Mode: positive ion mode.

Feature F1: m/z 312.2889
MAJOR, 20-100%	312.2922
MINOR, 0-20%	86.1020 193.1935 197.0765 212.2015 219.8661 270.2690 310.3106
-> C19H38NO2+; most likely C19H37NO2 as [M+H]+. No structure assigned. Elutes at 484 s.

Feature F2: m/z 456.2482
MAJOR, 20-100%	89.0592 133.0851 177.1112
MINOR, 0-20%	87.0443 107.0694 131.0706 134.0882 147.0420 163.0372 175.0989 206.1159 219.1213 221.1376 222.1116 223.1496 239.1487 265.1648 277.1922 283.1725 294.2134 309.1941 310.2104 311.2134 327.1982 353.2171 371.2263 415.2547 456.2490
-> Tentative composition C25H34N3O5+. A better scan would help confirm this. Elutes at 164 s.
Fragment ions: 456.2490 C25H34N3O5+ precursor; 206.1159 C12H16NO2+; 131.0706 C6H11O3+

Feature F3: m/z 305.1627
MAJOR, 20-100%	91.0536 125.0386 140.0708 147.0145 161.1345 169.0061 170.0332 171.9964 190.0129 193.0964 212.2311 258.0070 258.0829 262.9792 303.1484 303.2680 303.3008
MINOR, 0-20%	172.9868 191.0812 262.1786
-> Low-mass fragments fit 140.0708 C7H10NO2+, 91.0536 C7H7+. Elutes at 630 s.

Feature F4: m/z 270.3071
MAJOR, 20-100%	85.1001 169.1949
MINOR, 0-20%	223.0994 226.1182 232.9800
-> Unknown. Elutes at 539 s.

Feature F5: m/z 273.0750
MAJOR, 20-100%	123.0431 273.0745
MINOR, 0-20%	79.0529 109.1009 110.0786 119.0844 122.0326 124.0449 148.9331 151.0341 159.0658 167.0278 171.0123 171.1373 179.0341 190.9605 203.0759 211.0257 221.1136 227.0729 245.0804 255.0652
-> C15H13O5+; most likely C15H12O5 as [M+H]+. No structure assigned. Elutes at 226 s.
Fragment ions: 273.0745 C15H13O5+ precursor; 255.0652 C15H11O4+; 245.0804 C14H13O4+; 179.0341 C9H7O4+; 123.0431 C7H7O2+

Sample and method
Organism: Homo sapiens
Acquired on: maXis
Study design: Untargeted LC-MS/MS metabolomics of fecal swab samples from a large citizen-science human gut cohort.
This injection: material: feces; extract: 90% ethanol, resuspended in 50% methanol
Title: AmericanGut3K dataset
